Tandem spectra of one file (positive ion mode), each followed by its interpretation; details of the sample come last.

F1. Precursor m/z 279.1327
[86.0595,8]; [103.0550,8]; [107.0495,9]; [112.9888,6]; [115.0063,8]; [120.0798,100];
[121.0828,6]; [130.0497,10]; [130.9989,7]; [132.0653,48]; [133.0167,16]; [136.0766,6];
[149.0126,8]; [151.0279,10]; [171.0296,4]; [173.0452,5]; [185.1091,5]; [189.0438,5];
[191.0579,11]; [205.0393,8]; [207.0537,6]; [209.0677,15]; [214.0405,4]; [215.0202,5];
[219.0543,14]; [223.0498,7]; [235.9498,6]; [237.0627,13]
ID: Best ion formula, uncertain: C14H19N2O4+. A better scan would help confirm this. Elutes at 41 s.

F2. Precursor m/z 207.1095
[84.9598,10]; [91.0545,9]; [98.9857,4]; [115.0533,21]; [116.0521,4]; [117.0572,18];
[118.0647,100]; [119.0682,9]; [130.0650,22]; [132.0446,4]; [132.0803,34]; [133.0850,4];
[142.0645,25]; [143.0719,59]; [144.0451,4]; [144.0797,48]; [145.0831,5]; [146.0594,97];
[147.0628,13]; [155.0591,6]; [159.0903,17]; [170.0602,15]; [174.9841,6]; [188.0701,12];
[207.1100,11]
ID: Likely N-[3-(2-oxopyrrolidin-1-yl)propyl]acetamide, CC(=O)NCCCN1CCCC1=O (C9H16N2O2, [M+Na]+). This ion alone may not settle the call. Elutes at 47 s.

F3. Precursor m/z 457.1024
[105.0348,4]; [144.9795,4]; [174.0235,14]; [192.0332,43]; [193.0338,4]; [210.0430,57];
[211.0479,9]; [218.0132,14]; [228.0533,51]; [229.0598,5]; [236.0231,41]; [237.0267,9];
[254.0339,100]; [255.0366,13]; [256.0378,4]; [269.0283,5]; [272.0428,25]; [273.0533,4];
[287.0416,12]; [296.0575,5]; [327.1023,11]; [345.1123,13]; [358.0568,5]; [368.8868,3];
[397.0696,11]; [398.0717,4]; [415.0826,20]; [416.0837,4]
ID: Tentative formulas, best first: C17H21N4O9S+ (score 0.09, explains 100%). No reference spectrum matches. Elutes at 89 s.

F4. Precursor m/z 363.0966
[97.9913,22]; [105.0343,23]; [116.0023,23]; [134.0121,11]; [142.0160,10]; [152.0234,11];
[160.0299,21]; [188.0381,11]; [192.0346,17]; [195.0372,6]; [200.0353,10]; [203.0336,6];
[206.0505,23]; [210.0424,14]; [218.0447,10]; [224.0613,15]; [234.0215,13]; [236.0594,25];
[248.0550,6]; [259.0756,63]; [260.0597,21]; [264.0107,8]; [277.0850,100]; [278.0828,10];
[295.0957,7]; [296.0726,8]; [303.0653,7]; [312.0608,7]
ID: Best ion formula, uncertain: C18H16N2NaO5+. This ion alone may not settle the call. Elutes at 98 s.

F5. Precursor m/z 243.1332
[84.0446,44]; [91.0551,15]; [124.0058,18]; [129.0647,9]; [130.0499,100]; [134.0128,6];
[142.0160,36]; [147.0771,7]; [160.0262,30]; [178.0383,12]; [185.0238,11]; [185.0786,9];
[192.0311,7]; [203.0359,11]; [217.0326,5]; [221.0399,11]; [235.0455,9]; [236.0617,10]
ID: Best ion formula, uncertain: C11H19N2O4+. Class: Carboxylic acids and derivatives. A better scan would help confirm this. Elutes at 108 s.

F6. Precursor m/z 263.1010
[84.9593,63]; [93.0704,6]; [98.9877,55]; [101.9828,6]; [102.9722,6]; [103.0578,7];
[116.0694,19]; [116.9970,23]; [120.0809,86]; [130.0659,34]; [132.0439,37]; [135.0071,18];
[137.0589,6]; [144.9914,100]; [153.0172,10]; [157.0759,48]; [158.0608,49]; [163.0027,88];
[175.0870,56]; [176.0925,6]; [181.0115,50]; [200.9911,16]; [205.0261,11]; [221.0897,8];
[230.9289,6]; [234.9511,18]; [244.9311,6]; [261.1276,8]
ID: Likely formula C13H14N2O4 ([M+H]+, ion C13H15N2O4+). Elutes at 140 s.
Chance of each structure for C13H14N2O4 [M+H]+: 2-acetamido-3-(2-oxo-1,3-dihydroindol-3-yl)propanoic acid, CC(=O)NC(CC1C(=O)Nc2ccccc21)C(=O)O, p=30%; CC(=O)N1C(C(=O)O)CC2(O)c3ccccc3NC12, p=15%; other, p=55%

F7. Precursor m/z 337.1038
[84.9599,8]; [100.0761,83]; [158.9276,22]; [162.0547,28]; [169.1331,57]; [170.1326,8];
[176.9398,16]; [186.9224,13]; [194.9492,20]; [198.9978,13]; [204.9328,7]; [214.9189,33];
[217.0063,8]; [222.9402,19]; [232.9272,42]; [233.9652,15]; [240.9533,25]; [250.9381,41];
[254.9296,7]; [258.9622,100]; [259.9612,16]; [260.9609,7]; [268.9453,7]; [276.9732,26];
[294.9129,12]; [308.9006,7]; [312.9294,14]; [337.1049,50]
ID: Best ion formula, uncertain: C18H18NaO5+. This ion alone may not settle the call. Much of the strong signal is not assigned to this ion. Elutes at 143 s.

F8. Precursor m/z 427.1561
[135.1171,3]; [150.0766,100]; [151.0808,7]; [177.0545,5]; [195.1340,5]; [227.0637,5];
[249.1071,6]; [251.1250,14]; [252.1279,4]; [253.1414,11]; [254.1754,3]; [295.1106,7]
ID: Neutral losses: C6H8O6 to 251.1250. Likely formula C16H22N6O8 ([M+H]+, ion C16H23N6O8+). Class: Purine nucleosides. Elutes at 161 s.
Chance of each structure for C16H22N6O8 [M+H]+: CC(O)C(NC(=O)N(C)c1ncnc2c1ncn2C1OC(CO)C(O)C1O)C(=O)O, p=51%; CN(C(=O)NC1OCC(O)C1O)c1ncnc2c1ncn2C1OC(CO)C(O)C1O, p=3%; other, p=46%

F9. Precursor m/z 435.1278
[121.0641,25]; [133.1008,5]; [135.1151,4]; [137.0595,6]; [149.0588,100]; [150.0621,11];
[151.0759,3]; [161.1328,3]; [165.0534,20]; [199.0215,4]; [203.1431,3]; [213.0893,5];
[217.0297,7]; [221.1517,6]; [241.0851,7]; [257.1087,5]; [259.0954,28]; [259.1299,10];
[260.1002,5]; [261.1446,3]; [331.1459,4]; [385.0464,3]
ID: Neutral losses: C6H8O6 to 259.0954. Likely formula C21H22O10 ([M+H]+, ion C21H23O10+). Elutes at 232 s.
Chance of each structure for C21H22O10 [M+H]+: CC(C(=O)c1ccc(OC2OC(C(=O)O)C(O)C(O)C2O)cc1O)c1ccc(O)cc1, p=33%; other, p=67%

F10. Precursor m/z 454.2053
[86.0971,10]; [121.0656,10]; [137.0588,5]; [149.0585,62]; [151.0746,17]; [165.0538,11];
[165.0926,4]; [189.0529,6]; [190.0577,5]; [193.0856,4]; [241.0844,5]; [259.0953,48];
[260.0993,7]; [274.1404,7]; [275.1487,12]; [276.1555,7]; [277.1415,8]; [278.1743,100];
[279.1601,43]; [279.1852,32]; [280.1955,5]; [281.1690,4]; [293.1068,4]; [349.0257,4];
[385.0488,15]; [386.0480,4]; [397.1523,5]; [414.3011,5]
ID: Neutral losses: C6H8O6 to 278.1743. Likely formula C22H31NO9 ([M+H]+, ion C22H32NO9+). Class: Organooxygen compounds. A better scan would help confirm this. Elutes at 232 s.
Chance of each structure for C22H31NO9 [M+H]+: O=C(O)C1OC(Oc2cc(CCCCC(=O)N3CCCCC3)ccc2O)C(O)C(O)C1O (in silico), p=11%; O=C(O)C1OC(Oc2ccc(CCCCC(=O)N3CCCCC3)cc2O)C(O)C(O)C1O (in silico), p=9%; other, p=80%

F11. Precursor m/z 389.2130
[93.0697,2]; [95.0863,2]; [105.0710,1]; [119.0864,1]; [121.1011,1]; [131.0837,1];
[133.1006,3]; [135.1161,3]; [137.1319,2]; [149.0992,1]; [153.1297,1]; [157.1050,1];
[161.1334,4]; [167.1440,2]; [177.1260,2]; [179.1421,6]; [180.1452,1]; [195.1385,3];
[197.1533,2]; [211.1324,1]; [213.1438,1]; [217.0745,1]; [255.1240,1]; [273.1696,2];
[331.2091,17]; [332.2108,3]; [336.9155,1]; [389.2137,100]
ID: Small ions: 95.0863 C7H11+. Tentative formulas, best first: C23H33O3S+ (score 0.12, explains 91%); C19H33O8+ (score 0.10, explains 87%). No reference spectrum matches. Elutes at 237 s.

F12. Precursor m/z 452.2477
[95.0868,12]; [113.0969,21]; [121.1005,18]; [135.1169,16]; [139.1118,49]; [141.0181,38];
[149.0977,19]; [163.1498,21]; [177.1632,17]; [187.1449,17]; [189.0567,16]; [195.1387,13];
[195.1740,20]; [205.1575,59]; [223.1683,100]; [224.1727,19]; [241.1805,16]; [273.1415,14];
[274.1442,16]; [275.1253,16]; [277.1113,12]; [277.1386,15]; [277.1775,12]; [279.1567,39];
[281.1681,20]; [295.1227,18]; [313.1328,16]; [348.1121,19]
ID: Likely formula C20H34O10 ([M+NH4]+, ion C20H38NO10+). Elutes at 243 s.

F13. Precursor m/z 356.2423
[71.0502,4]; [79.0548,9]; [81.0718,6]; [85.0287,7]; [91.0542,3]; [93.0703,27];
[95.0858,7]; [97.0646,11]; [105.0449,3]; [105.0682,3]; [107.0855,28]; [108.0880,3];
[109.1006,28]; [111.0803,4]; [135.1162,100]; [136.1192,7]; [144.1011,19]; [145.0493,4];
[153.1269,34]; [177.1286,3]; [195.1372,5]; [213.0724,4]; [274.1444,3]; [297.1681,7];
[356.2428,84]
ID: Likely formula C19H33NO5 ([M+H]+, ion C19H34NO5+). Elutes at 258 s.

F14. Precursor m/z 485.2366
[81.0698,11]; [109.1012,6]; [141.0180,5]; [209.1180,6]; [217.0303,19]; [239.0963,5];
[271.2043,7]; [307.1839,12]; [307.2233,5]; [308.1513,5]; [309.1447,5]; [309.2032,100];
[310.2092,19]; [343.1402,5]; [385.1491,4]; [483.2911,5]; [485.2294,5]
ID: Neutral losses: C6H8O6 to 309.2032. Likely formula C22H38O10 ([M+Na]+, ion C22H38NaO10+). Elutes at 278 s.

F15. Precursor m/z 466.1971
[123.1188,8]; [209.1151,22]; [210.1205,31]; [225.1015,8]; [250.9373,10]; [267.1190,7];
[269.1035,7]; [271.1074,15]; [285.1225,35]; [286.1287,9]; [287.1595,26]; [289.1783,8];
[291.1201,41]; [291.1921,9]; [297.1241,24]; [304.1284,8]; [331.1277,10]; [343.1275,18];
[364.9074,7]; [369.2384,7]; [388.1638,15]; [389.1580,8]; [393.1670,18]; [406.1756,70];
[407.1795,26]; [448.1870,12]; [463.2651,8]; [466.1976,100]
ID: Neutral losses: H2O to 448.1870, C2H4O2 to 406.1756. Best ion formula, uncertain: C25H28N3O6+. Elutes at 280 s.
Chance of each structure for C25H27N3O6 [M+H]+: Uroerythrin, C=CC1=C(C)C(=O)N=C1C=c1[nH]c(=Cc2[nH]c(O)c(C)c2CCC(=O)O)c(CCC(=O)O)c1C, p=22%; C=CC1=C(C)C(=O)NC1=Cc1[nH]c(C=C2NC(=O)C(C)=C2CCC(=O)O)c(CCC(=O)O)c1C, p=5%; C=CC1=C(C)C(C=c2[nH]c(=Cc3[nH]c(O)c(C)c3CCC(=O)O)c(CCC(=O)O)c2C)=NC1=O, p=5%; C=CC1=C(C)C(=Cc2[nH]c(C=C3NC(=O)C(C)=C3CCC(=O)O)c(CCC(=O)O)c2C)NC1=O, p=4%; other, p=64%

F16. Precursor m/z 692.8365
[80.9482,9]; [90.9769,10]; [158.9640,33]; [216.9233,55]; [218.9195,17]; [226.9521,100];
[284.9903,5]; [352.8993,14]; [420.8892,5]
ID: Likely inorganic or metal-containing ion. Elutes at 725 s.

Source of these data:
Species: Homo sapiens
Instrument: impact
Sample: method: C18 RP-UHPLC, positive mode, Bruker Maxis Impact; material: Urine; clinical group: type 1 diabetes
Dataset: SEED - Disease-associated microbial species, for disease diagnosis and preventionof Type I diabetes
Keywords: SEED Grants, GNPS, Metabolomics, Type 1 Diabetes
